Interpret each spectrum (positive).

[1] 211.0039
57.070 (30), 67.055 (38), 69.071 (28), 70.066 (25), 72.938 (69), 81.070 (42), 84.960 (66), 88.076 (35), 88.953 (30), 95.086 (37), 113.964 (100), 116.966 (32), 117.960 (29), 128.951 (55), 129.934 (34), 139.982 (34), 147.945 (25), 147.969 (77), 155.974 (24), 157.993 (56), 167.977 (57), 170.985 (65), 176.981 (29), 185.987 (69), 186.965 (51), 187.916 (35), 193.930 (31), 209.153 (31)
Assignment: Likely inorganic or metal-containing ion. This scan alone may not settle the call. Estimated probability 0.78. RT = 376 s

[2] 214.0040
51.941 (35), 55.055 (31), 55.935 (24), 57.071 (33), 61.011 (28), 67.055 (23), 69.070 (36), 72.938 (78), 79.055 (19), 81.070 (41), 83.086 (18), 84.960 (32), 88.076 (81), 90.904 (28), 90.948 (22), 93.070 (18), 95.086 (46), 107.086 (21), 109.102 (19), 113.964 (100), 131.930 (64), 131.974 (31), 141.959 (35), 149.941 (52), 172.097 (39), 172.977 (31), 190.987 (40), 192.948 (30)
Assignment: Probably not a sample metabolite as such: iron adduct ion, FeC6H10N2O3+. This scan alone may not settle the call. Estimated probability 0.81. RT = 409 s

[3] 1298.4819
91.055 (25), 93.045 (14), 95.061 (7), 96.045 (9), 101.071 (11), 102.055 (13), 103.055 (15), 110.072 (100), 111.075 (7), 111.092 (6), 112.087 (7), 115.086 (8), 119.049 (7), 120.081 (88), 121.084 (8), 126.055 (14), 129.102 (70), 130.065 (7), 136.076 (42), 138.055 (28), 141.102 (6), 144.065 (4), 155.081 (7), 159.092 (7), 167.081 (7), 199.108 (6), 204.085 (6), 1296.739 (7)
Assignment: Fragments with one fitting formula: 120.081 C8H10N+, 110.072 C5H8N3+, 103.055 C8H7+, 93.045 C5H5N2+, 91.055 C7H7+. Often a marker: 120.081 (phenylalanine immonium), 110.072 (histidine immonium), 91.055 (benzyl or tropylium); isomers are possible. RT = 368 s

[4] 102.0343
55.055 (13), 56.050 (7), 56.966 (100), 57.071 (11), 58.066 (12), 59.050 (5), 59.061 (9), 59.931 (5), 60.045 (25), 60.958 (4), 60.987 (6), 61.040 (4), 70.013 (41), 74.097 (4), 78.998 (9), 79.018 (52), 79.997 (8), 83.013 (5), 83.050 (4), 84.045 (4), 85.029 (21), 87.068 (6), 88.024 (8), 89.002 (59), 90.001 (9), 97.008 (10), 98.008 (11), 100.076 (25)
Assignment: Unknown. RT = 407 s

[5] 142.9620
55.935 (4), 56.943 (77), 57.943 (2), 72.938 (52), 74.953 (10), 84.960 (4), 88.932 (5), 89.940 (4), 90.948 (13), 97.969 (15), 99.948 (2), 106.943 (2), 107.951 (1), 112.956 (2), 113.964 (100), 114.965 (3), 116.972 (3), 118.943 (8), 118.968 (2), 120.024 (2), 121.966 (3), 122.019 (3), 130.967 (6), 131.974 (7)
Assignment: Likely inorganic or metal-containing ion. Estimated probability 0.80. RT = 411 s

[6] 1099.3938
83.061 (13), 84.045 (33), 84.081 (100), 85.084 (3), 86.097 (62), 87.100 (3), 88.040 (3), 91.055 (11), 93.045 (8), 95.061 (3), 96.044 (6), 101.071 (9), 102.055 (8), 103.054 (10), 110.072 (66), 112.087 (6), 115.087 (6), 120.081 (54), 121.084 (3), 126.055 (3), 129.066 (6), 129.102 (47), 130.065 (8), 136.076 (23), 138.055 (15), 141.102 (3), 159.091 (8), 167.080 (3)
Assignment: Fragments with one fitting formula: 120.081 C8H10N+, 110.072 C5H8N3+, 86.097 C5H12N+, 84.081 C5H10N+, 84.045 C4H6NO+. Often a marker: 120.081 (phenylalanine immonium), 110.072 (histidine immonium), 86.097 (leucine or isoleucine immonium); isomers are possible. RT = 371 s

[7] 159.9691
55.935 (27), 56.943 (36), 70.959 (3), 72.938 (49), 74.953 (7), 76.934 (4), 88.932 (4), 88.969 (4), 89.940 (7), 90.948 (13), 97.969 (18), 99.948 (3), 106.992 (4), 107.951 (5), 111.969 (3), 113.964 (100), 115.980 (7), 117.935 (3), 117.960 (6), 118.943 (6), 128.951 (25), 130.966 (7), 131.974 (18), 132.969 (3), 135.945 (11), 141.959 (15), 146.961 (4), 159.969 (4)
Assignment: Likely inorganic or metal-containing ion. Estimated probability 0.80. RT = 400 s

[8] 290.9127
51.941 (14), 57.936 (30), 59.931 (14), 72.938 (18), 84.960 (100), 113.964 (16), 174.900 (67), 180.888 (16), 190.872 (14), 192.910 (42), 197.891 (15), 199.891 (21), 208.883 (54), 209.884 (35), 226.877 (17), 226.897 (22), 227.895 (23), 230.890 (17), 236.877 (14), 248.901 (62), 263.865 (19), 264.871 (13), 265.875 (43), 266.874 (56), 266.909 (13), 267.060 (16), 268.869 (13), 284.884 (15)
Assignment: Likely inorganic or metal-containing ion. Estimated probability 0.80. RT = 402 s

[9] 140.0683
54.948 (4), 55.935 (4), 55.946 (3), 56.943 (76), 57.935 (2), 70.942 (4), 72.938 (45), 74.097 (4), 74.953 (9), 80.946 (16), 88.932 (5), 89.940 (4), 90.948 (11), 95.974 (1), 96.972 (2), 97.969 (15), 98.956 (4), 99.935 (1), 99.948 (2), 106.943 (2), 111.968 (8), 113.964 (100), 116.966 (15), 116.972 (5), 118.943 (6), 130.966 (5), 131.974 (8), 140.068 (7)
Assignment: Likely inorganic or metal-containing ion. Estimated probability 0.80. RT = 416 s

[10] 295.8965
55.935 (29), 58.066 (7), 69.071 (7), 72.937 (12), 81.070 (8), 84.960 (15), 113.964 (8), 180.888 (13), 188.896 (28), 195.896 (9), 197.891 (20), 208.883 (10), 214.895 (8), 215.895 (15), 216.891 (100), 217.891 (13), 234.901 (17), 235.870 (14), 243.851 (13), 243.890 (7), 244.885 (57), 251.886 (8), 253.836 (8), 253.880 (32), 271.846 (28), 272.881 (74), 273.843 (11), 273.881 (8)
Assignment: Likely inorganic or metal-containing ion. Estimated probability 0.80. RT = 387 s

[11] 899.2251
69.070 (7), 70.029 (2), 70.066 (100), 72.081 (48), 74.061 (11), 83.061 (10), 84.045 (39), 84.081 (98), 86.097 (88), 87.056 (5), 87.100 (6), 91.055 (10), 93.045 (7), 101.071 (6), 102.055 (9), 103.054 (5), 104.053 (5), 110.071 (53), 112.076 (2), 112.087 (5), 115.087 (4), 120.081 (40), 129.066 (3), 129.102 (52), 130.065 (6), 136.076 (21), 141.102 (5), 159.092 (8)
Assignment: Fragments with one fitting formula: 110.071 C5H8N3+, 86.097 C5H12N+, 84.081 C5H10N+, 72.081 C4H10N+, 70.066 C4H8N+. Often a marker: 110.071 (histidine immonium), 86.097 (leucine or isoleucine immonium), 84.081 (lysine or pipecolate immonium); isomers are possible. RT = 367 s

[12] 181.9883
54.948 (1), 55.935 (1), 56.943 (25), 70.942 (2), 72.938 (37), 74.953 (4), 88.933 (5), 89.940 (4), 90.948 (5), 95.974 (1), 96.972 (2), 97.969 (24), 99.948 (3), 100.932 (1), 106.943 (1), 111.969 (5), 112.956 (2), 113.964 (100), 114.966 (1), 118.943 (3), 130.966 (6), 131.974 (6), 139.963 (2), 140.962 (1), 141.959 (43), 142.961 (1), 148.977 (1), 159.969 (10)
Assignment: Likely inorganic or metal-containing ion. Estimated probability 0.80. RT = 406 s

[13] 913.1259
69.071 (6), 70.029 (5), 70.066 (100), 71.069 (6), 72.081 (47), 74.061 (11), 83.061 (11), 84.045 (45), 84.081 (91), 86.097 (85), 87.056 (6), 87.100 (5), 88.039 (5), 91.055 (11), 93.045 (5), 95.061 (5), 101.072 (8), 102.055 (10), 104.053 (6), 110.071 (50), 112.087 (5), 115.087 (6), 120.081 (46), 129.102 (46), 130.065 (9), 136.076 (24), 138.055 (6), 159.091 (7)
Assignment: Fragments with one fitting formula: 110.071 C5H8N3+, 86.097 C5H12N+, 84.081 C5H10N+, 72.081 C4H10N+, 70.066 C4H8N+. Often a marker: 110.071 (histidine immonium), 86.097 (leucine or isoleucine immonium), 84.081 (lysine or pipecolate immonium); isomers are possible. RT = 364 s

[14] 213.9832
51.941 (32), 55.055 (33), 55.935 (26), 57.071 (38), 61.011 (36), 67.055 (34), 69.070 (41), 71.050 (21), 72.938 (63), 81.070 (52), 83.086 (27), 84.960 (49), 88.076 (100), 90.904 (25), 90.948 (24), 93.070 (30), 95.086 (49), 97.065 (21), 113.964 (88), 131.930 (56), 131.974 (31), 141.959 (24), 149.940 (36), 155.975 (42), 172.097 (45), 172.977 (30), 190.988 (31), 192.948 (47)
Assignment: Probably not a sample metabolite as such: iron adduct ion, FeC6H9N3Cl+. Estimated probability 0.84. RT = 417 s

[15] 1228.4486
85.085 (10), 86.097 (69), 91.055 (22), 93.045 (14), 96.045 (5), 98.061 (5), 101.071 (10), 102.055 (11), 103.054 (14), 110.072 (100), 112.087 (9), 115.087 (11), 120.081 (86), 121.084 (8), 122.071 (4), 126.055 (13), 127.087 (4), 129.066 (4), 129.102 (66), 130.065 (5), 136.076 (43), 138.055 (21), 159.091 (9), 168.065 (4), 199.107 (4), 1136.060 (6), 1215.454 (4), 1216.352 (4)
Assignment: Fragments with one fitting formula: 136.076 C8H10NO+, 129.102 C6H13N2O+, 120.081 C8H10N+, 110.072 C5H8N3+, 86.097 C5H12N+. Often a marker: 136.076 (tyrosine immonium), 120.081 (phenylalanine immonium), 110.072 (histidine immonium); isomers are possible. RT = 371 s

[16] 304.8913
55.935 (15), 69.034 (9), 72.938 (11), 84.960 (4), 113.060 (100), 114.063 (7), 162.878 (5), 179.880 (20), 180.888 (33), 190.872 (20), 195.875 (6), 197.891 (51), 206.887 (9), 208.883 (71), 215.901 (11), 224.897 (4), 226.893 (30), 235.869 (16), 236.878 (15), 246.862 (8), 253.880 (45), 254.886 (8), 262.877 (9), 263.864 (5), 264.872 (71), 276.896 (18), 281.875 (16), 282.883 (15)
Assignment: Likely inorganic or metal-containing ion. Estimated probability 0.80. RT = 409 s

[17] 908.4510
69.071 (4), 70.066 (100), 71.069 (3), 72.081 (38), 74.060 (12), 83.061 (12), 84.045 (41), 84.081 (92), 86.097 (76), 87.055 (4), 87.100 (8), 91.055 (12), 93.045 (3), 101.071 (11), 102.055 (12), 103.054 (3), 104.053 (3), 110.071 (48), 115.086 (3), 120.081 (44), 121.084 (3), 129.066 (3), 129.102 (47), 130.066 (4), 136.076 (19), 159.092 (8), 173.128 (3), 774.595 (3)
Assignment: Fragments with one fitting formula: 120.081 C8H10N+, 110.071 C5H8N3+, 86.097 C5H12N+, 84.081 C5H10N+, 70.066 C4H8N+. Often a marker: 120.081 (phenylalanine immonium), 110.071 (histidine immonium), 86.097 (leucine or isoleucine immonium); isomers are possible. RT = 370 s

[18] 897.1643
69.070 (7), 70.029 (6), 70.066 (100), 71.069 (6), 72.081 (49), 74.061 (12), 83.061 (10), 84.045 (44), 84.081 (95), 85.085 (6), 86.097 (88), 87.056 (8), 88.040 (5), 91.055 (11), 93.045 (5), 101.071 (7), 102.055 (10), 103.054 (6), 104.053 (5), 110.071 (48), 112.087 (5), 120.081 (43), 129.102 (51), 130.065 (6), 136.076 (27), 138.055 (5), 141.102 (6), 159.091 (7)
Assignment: Fragments with one fitting formula: 110.071 C5H8N3+, 86.097 C5H12N+, 84.081 C5H10N+, 72.081 C4H10N+, 70.066 C4H8N+. Often a marker: 110.071 (histidine immonium), 86.097 (leucine or isoleucine immonium), 84.081 (lysine or pipecolate immonium); isomers are possible. RT = 364 s

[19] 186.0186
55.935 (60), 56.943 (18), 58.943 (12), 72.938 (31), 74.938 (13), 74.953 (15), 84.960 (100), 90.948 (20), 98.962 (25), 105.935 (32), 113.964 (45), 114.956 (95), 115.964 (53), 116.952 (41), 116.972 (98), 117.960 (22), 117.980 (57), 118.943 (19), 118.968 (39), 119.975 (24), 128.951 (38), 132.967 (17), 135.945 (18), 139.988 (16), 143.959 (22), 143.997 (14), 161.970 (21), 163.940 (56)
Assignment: Likely inorganic or metal-containing ion. Estimated probability 0.80. RT = 384 s

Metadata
MS platform: Q Exactive
Preparation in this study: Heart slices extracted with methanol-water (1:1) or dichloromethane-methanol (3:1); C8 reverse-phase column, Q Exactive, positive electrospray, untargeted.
Sample: run type: pooled QC; method: C8 column, positive mode, Q Exactive
Project: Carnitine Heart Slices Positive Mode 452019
